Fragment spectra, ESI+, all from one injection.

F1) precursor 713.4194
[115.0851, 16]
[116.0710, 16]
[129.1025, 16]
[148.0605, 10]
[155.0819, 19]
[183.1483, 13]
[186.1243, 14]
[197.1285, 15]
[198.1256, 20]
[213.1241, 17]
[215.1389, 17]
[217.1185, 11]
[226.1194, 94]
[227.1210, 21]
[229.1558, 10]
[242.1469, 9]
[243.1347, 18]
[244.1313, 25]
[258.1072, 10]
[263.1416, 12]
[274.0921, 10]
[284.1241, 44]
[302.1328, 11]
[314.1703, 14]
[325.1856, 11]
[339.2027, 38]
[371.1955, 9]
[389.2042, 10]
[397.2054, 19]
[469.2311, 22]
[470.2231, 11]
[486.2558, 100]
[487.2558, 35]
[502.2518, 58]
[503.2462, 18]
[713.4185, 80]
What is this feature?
Tentative composition C32H57N8O10+. Confidence 0.66. RT 2.9 min.
Peak assignments: 116.0710: C5H10NO2+; 129.1025: C6H13N2O+; 155.0819: C7H11N2O2+; 183.1483: C10H19N2O+; 186.1243: C8H16N3O2+; 197.1285: C10H17N2O2+; 213.1241: C10H17N2O3+; 226.1194: C10H16N3O3+; 229.1558: C11H21N2O3+; 242.1469: C6H20N5O5+; 502.2518: C21H36N5O9+; 503.2462: C20H35N6O9+; 713.4185: C32H57N8O10+ (precursor)

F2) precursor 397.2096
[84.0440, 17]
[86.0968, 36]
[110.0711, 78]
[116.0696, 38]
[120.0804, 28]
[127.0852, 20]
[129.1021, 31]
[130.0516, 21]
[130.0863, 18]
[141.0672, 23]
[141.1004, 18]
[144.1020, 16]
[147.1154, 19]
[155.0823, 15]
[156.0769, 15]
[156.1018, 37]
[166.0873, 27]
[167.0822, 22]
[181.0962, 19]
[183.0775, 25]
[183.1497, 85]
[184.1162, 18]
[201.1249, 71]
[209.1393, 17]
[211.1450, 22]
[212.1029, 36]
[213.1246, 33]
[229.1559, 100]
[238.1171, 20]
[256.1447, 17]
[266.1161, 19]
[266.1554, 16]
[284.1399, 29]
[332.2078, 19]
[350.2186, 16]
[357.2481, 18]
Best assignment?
Likely formula C18H28N4O6 ([M+H]+, ion C18H29N4O6+). This scan alone may not settle the call. Confidence 0.81. RT 3.1 min.
Peak assignments: 84.0440: C4H6NO+; 86.0968: C5H12N+; 110.0711: C5H8N3+; 116.0696: C5H10NO2+; 120.0804: C8H10N+; 127.0852: C6H11N2O+; 129.1021: C6H13N2O+; 130.0516: C5H8NO3+; 130.0863: C6H12NO2+; 141.0672: C6H9N2O2+; 141.1004: C7H13N2O+; 144.1020: C7H14NO2+; 147.1154: C11H15+; 155.0823: C7H11N2O2+; 156.0769: C6H10N3O2+; 156.1018: C8H14NO2+; 166.0873: C9H12NO2+; 167.0822: C8H11N2O2+; 181.0962: C9H13N2O2+; 183.0775: C8H11N2O3+; 183.1497: C10H19N2O+; 201.1249: C9H17N2O3+ (C9H12N2O3 lost); 211.1450: C11H19N2O2+ (C7H10N2O4 lost); 212.1029: C9H14N3O3+ (C9H15NO3 lost); 213.1246: C10H17N2O3+ (C8H12N2O3 lost); 229.1559: C11H21N2O3+ (C7H8N2O3 lost); 238.1171: C11H16N3O3+ (C7H13NO3 lost); 256.1447: C15H18N3O+ (C3H11NO5 lost); 284.1399: C16H18N3O2+ (C2H11NO4 lost)

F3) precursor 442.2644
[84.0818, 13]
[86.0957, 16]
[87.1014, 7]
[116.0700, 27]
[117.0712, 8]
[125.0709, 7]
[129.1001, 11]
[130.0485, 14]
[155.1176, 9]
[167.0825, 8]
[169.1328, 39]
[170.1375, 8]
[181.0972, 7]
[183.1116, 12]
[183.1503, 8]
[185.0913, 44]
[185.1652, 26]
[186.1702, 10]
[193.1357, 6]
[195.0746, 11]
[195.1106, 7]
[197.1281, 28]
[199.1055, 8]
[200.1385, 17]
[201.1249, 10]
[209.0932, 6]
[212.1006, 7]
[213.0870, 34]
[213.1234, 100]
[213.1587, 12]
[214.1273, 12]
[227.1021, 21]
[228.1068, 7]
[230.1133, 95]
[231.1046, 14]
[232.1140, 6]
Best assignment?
Tentative composition C20H36N5O6+. This scan alone may not settle the call. Confidence 0.89. RT 2.3 min.
Peak assignments: 84.0818: C5H10N+; 86.0957: C5H12N+; 116.0700: C5H10NO2+; 125.0709: C6H9N2O+; 155.1176: C8H15N2O+; 167.0825: C8H11N2O2+; 169.1328: C9H17N2O+; 181.0972: C9H13N2O2+; 183.1503: C10H19N2O+; 185.0913: C8H13N2O3+; 185.1652: C10H21N2O+; 193.1357: C11H17N2O+; 197.1281: C10H17N2O2+; 200.1385: C9H18N3O2+; 201.1249: C9H17N2O3+; 209.0932: C10H13N2O3+; 213.0870: C9H13N2O4+; 213.1234: C10H17N2O3+; 213.1587: C11H21N2O2+; 227.1021: C10H15N2O4+; 230.1133: C9H16N3O4+; 232.1140: C17H14N+

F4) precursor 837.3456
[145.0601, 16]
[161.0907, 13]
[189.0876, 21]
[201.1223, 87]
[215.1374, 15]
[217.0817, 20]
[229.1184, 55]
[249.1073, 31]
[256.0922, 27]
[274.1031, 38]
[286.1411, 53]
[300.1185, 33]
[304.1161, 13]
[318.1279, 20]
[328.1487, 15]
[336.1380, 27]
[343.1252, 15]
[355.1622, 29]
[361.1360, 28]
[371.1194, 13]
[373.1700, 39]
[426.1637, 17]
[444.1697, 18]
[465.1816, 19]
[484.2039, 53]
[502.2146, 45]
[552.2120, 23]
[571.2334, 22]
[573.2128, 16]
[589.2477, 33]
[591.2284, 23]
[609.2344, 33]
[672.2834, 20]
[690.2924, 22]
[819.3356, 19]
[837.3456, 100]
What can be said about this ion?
Likely formula C32H52N8O18 ([M+H]+, ion C32H53N8O18+). Likely class: Polypeptides. Confidence 0.87. RT 2.2 min.
Peak assignments: 819.3356: C32H51N8O17+ (H2O lost); 837.3456: C32H53N8O18+ (precursor)

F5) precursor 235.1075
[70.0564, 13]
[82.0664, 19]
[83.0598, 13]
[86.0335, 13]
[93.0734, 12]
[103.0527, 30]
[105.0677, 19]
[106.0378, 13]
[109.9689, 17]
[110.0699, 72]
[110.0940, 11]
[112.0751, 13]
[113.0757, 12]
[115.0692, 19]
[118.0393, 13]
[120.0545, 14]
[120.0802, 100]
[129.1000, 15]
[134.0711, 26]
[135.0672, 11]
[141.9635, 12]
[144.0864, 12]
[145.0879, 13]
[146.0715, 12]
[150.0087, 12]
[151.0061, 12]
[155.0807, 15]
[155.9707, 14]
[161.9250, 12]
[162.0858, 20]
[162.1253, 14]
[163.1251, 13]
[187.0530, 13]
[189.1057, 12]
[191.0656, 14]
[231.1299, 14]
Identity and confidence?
Tentative composition C12H15N2O3+. RT 2.0 min.

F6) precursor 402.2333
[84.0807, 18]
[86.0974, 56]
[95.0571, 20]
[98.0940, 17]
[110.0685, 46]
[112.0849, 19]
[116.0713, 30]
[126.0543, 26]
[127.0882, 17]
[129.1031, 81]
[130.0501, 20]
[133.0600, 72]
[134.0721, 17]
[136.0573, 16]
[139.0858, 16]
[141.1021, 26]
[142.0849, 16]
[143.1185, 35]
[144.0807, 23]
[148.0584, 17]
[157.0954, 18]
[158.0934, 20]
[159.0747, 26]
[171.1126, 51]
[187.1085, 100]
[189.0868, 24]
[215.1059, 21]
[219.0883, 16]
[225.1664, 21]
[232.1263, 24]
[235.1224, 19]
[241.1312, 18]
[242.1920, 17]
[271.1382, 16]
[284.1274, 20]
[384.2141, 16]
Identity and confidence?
Likely formula C17H31N5O6 ([M+H]+, ion C17H32N5O6+). This scan alone may not settle the call. Confidence 0.93. RT 2.2 min.
Peak assignments: 84.0807: C5H10N+; 86.0974: C5H12N+; 116.0713: C5H10NO2+; 126.0543: C6H8NO2+; 127.0882: C6H11N2O+; 129.1031: C6H13N2O+; 130.0501: C5H8NO3+; 133.0600: C4H9N2O3+; 134.0721: C7H8N3+; 139.0858: C7H11N2O+; 141.1021: C7H13N2O+; 143.1185: C7H15N2O+; 144.0807: C10H10N+; 158.0934: C6H12N3O2+; 171.1126: C8H15N2O2+; 187.1085: C8H15N2O3+; 189.0868: C7H13N2O4+; 215.1059: C14H15O2+ (C3H17N5O4 lost); 271.1382: C11H19N4O4+ (C6H13NO2 lost)

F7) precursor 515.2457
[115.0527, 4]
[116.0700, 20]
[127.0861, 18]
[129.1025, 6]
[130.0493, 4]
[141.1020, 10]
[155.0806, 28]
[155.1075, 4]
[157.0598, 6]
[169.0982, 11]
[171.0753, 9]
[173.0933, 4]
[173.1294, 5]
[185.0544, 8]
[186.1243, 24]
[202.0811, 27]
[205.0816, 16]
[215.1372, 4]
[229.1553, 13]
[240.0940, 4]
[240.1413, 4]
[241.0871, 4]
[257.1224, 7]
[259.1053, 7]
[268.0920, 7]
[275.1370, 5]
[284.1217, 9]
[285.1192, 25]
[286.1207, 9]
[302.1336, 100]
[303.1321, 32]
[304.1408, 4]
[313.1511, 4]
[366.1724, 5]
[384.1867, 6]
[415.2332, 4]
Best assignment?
Likely formula C21H34N6O9 ([M+H]+, ion C21H35N6O9+). Likely class: Carboxylic acids and derivatives. This scan alone may not settle the call. Confidence 0.93. RT 2.0 min.
Structure candidates for C21H34N6O9 [M+H]+, most likely first: CC(C)C(NC(=O)C(N)CC(N)=O)C(=O)N1CCCC1C(=O)NCC(=O)NC(CCC(=O)O)C(=O)O (in silico) 19%; something else 81%
Peak assignments: 115.0527: C9H7+; 116.0700: C5H10NO2+; 127.0861: C6H11N2O+; 129.1025: C6H13N2O+; 130.0493: C5H8NO3+; 141.1020: C7H13N2O+; 155.0806: C7H11N2O2+; 155.1075: C9H15O2+; 157.0598: C6H9N2O3+; 169.0982: C8H13N2O2+; 173.0933: C7H13N2O3+; 173.1294: C8H17N2O2+; 186.1243: C8H16N3O2+; 202.0811: C7H12N3O4+; 229.1553: C11H21N2O3+; 240.0940: C5H14N5O6+; 240.1413: C16H18NO+; 366.1724: C15H28NO9+ (C6H7N5 lost); 384.1867: C16H26N5O6+ (C5H9NO3 lost); 415.2332: C17H31N6O6+ (C4H4O3 lost)

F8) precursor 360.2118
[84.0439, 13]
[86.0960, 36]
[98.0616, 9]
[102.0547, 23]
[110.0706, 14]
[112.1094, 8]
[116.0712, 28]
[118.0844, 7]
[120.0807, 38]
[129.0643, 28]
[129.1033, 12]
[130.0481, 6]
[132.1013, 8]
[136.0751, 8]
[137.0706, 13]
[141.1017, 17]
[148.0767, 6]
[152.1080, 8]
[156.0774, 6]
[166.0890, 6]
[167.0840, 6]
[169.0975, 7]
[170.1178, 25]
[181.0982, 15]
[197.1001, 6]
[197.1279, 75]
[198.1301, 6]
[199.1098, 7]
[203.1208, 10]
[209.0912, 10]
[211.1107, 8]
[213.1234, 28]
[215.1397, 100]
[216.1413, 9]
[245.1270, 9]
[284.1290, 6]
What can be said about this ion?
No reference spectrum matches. Candidate ion formulas, none certain: C16H30N3O6+, score 0.15. Small ions: 116.0712 C5H10NO2+, 102.0547 C4H8NO2+, 86.0960 C5H12N+. Commonly read as 86.0960 (leucine or isoleucine immonium), though other structures fit. RT 2.6 min.

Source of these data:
Source given for the study: environmental samples
Mass spectrometer: maXis
Preparation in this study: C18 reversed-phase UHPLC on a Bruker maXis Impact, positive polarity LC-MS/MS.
Setting: cave
Material: bacterial isolate
Dataset: Cave Bacteria Metabolic Profiling
